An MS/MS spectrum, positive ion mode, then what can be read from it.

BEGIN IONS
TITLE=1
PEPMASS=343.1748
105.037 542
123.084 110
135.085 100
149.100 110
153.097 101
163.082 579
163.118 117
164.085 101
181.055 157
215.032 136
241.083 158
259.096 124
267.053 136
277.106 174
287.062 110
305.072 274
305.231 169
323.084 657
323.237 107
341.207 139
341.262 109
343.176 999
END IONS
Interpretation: No confident formula. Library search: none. It comes off at 236 s.

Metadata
Species: Homo sapiens
Instrument: impact
Sample metadata: method: C18 RP-UHPLC, positive mode, Bruker Maxis Impact; material: Stool
Dataset: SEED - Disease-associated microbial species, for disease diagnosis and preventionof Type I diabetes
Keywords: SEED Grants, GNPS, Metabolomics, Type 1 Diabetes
